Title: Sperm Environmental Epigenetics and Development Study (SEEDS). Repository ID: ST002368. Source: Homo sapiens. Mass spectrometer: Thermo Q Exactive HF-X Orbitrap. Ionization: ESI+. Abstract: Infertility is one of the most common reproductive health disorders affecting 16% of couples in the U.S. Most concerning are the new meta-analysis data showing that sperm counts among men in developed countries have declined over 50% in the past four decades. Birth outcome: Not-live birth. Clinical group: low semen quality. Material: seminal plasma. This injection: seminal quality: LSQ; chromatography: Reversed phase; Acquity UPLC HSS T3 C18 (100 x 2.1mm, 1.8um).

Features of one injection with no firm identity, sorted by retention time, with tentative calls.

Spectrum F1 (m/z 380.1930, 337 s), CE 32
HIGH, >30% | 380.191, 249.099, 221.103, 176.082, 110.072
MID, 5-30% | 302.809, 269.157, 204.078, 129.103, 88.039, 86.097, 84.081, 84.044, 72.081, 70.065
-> Candidate ion formulas, none certain: C17H26N5O5+, score 0.83. If right, neutral C17H25N5O5, [M+H]+. Assuming C17H26N5O5+: main product ions: 249.099 C11H13N4O3+, 221.103 C10H13N4O2+, 204.078 C10H10N3O2+, 176.082 C9H10N3O+, 110.072 C5H8N3+, 88.039 C3H6NO2+, 86.097 C5H12N+, 84.081 C5H10N+, 84.044 C4H6NO+, 72.081 C4H10N+, 70.065 C4H8N+.

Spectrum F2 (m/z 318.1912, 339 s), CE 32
HIGH, >30% | 318.191 [C15H28NO6+ precursor], 157.086 [C8H13O3+], 85.029 [C4H5O2+]
MID, 5-30% | 259.118 [C12H19O6+], 175.097 [C8H15O4+], 139.075 [C8H11O2+], 111.081 [C7H11O+], 83.086 [C6H11+], 60.081 [C3H10N+]
LOW, <5% | 241.106, 144.102 [C7H14NO2+], 129.091, 121.065 [C8H9O+], 95.086, 93.070, 69.070, 55.055
-> Tentatively the lipid CAR 8:1;O2 (C15H27NO6, [M+H]+).

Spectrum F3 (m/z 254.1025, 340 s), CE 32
HIGH, >30% | 208.097 [C11H14NO3+], 136.076 [C8H10NO+ tyrosine immonium]
MID, 5-30% | 254.105 [C12H16NO5+ precursor], 245.158, 236.153, 182.081 [C9H12NO3+], 165.055 [C9H9O3+], 119.049 [C8H7O+], 114.103
LOW, <5% | 215.140, 214.158, 210.138, 123.046, 104.015
-> [M+H]+ of C12H15NO5, probably N-Lactoyl-tyrosine (N-Lac-Tyr), CC(O)C(=O)NC(Cc1ccc(O)cc1)C(=O)O. Likely class: Carboxylic acids and derivatives.
Candidates for C12H15NO5 [M+H]+, with the chance of each: N-Lactoyl-tyrosine (N-Lac-Tyr), CC(O)C(=O)NC(Cc1ccc(O)cc1)C(=O)O 0.88; something else 0.12

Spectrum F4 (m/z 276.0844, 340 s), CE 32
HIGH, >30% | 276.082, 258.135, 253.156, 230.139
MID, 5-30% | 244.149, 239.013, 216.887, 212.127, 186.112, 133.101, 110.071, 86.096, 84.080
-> Ion formula C12H15NNaO5+; adduct and structure open. This ion alone may not settle the call. Some main peaks are unassigned, so the spectrum may be mixed. The spectrum may be mixed.

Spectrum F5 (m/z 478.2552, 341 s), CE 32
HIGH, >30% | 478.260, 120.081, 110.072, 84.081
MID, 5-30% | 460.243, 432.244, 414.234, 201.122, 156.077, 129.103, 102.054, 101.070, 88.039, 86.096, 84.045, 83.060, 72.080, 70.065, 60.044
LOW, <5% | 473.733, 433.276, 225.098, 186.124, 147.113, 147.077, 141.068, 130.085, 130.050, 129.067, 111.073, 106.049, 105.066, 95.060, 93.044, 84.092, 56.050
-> Low-mass fragments fit 129.103 C6H13N2O+, 120.081 C8H10N+, 110.072 C5H8N3+, 88.039 C3H6NO2+, 86.096 C5H12N+, 84.081 C5H10N+, 84.045 C4H6NO+, 83.060 C4H7N2+, 72.080 C4H10N+, 70.065 C4H8N+, 60.044 C2H6NO+.

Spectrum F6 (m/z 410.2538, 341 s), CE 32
HIGH, >30% | 410.255 [C22H36NO6+ precursor], 110.071
MID, 5-30% | 209.138 [C9H21O5+], 152.107 [C9H14NO+], 138.092 [C8H12NO+], 129.103, 86.097 [C5H12N+], 84.081 [C5H10N+], 74.060 [C3H8NO+], 72.081 [C4H10N+]
LOW, <5% | 405.948, 392.244 [C22H34NO5+], 387.678, 352.165, 334.145, 302.802, 264.158, 253.097, 237.135, 201.122, 178.124, 164.119, 159.093, 156.077, 138.068, 130.066 [C9H8N+], 112.087, 111.075, 102.055 [C4H8NO2+], 93.046, 88.039 [C3H6NO2+], 87.056, 84.044 [C4H6NO+], 83.060, 70.065 [C4H8N+], 69.070 [C5H9+]
-> Tentative composition C22H36NO6+. This ion alone may not settle the call.

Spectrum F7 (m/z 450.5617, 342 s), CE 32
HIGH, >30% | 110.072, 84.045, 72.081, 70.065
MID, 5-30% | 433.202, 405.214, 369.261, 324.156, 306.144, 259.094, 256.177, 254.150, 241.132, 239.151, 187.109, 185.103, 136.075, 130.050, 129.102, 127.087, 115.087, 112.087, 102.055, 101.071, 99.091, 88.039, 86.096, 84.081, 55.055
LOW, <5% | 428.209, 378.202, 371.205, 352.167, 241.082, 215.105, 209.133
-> Low-mass fragments fit 130.050 C5H8NO3+, 127.087 C6H11N2O+, 115.087 C5H11N2O+, 112.087 C5H10N3+, 110.072 C5H8N3+, 102.055 C4H8NO2+, 101.071 C4H9N2O+, 99.091 C5H11N2+, 88.039 C3H6NO2+, 86.096 C5H12N+, 84.081 C5H10N+, 84.045 C4H6NO+, 72.081 C4H10N+, 70.065 C4H8N+, 55.055 C4H7+. The spectrum may be mixed.

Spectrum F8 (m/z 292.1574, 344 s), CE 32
HIGH, >30% | 292.158 [C13H26NO4S+ precursor], 89.042 [C4H9S+]
MID, 5-30% | 127.099, 85.028 [C4H5O2+], 60.081 [C3H10N+]
LOW, <5% | 246.151, 236.252, 233.084 [C10H17O4S+], 219.872, 185.080 [C9H13O4+], 148.096, 130.086 [C6H12NO2+], 83.085 [C6H11+], 72.080
-> Tentative composition C13H26NO4S+. A better scan would help confirm this.

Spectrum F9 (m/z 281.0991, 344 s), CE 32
HIGH, >30% | 162.041 [C6H4N5O+], 136.062 [C5H6N5+]
MID, 5-30% | 281.100 [C10H13N6O4+ precursor], 120.066 [C4H10NO3+]
-> Tentatively 3-hydroxy-2-(7H-purin-6-ylcarbamoylamino)butanoic acid, CC(O)C(NC(=O)Nc1ncnc2nc[nH]c12)C(=O)O (C10H12N6O4, [M+H]+).
Candidates for C10H12N6O4 [M+H]+, with the chance of each: 3-hydroxy-2-(7H-purin-6-ylcarbamoylamino)butanoic acid, CC(O)C(NC(=O)Nc1ncnc2nc[nH]c12)C(=O)O 0.66; something else 0.34

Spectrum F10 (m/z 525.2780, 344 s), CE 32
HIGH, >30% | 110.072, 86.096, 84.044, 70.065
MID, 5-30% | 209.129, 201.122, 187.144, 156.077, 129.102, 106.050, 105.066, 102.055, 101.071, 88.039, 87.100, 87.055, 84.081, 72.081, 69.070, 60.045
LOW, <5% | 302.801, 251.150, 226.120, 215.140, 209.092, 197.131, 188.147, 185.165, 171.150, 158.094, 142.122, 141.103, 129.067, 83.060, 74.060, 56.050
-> Low-mass fragments fit 156.077 C6H10N3O2+, 129.102 C6H13N2O+, 110.072 C5H8N3+, 106.050 C3H8NO3+, 105.066 C3H9N2O2+, 102.055 C4H8NO2+, 101.071 C4H9N2O+, 88.039 C3H6NO2+, 87.055 C3H7N2O+, 86.096 C5H12N+, 84.081 C5H10N+, 84.044 C4H6NO+, 72.081 C4H10N+, 70.065 C4H8N+, 69.070 C5H9+, 60.045 C2H6NO+. The spectrum may be mixed.

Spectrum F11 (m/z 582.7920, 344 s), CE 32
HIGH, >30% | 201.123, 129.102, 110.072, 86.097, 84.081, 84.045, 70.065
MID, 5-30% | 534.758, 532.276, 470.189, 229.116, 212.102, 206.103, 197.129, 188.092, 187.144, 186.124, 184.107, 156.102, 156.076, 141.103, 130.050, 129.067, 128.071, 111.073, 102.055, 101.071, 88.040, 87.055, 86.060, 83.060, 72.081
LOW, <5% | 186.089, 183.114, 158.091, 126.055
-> Low-mass fragments fit 156.102 C8H14NO2+, 141.103 C7H13N2O+, 130.050 C5H8NO3+, 129.102 C6H13N2O+, 129.067 C5H9N2O2+, 128.071 C6H10NO2+, 110.072 C5H8N3+, 102.055 C4H8NO2+, 101.071 C4H9N2O+, 88.040 C3H6NO2+, 87.055 C3H7N2O+, 86.097 C5H12N+, 86.060 C4H8NO+, 84.081 C5H10N+, 84.045 C4H6NO+, 83.060 C4H7N2+, 72.081 C4H10N+, 70.065 C4H8N+. The spectrum may be mixed.

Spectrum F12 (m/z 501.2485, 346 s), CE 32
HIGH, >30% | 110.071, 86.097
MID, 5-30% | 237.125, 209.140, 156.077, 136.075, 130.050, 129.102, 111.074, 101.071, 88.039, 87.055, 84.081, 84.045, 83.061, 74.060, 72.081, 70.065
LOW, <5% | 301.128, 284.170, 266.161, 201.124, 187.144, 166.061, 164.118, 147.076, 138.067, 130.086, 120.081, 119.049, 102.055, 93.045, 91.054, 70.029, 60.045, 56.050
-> Low-mass fragments fit 156.077 C6H10N3O2+, 130.050 C5H8NO3+, 129.102 C6H13N2O+, 110.071 C5H8N3+, 101.071 C4H9N2O+, 88.039 C3H6NO2+, 87.055 C3H7N2O+, 86.097 C5H12N+, 84.081 C5H10N+, 84.045 C4H6NO+, 83.061 C4H7N2+, 74.060 C3H8NO+, 72.081 C4H10N+, 70.065 C4H8N+. The spectrum may be mixed.

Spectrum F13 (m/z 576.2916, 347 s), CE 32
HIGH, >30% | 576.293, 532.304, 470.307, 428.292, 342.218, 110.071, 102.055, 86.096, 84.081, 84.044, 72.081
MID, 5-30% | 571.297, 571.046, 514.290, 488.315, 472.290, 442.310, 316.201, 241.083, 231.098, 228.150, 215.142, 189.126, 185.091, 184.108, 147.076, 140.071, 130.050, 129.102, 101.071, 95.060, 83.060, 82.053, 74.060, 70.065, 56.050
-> Losses from the precursor: CO2 to 532.304. Low-mass fragments fit 147.076 C5H11N2O3+, 140.071 C7H10NO2+, 130.050 C5H8NO3+, 129.102 C6H13N2O+, 110.071 C5H8N3+, 102.055 C4H8NO2+, 101.071 C4H9N2O+, 95.060 C5H7N2+, 86.096 C5H12N+, 84.081 C5H10N+, 84.044 C4H6NO+, 83.060 C4H7N2+, 74.060 C3H8NO+, 72.081 C4H10N+, 70.065 C4H8N+, 56.050 C3H6N+. Candidate ion formulas, none certain: C29H42N3O9+, score 0.27; C21H46N5O11S+, score 0.12. The spectrum may be mixed.

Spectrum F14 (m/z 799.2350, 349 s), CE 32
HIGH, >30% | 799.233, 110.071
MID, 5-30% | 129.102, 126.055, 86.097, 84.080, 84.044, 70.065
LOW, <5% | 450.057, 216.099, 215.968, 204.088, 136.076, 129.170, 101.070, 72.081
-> Low-mass fragments fit 136.076 C8H10NO+, 129.102 C6H13N2O+, 126.055 C6H8NO2+, 110.071 C5H8N3+, 86.097 C5H12N+, 84.044 C4H6NO+, 72.081 C4H10N+, 70.065 C4H8N+.

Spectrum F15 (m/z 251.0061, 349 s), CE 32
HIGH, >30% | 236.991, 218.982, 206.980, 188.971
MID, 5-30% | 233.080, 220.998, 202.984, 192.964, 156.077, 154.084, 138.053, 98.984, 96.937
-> Likely inorganic or metal-containing ion.

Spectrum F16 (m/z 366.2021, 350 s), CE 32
HIGH, >30% | 349.691, 156.077 [C6H10N3O2+], 110.072 [C5H8N3+], 87.055 [C3H7N2O+], 84.081 [C5H10N+], 70.065 [C4H8N+]
MID, 5-30% | 358.201, 348.169, 335.173, 334.238, 326.689, 309.696, 306.691, 300.190, 289.185, 287.180, 278.181, 256.186, 255.175, 255.116, 253.114, 233.164 [C14H21N2O+], 229.155 [C11H21N2O3+], 199.108 [C9H15N2O3+], 189.912, 187.107, 138.056 [C7H8NO2+], 120.081 [C8H10N+], 112.087 [C5H10N3+], 88.039 [C3H6NO2+], 86.096 [C5H12N+], 84.044 [C4H6NO+], 72.081 [C4H10N+], 71.068, 70.029 [C3H4NO+]
LOW, <5% | 95.060 [C5H7N2+]
-> Tentative composition C18H28N3O5+. The spectrum may be mixed.
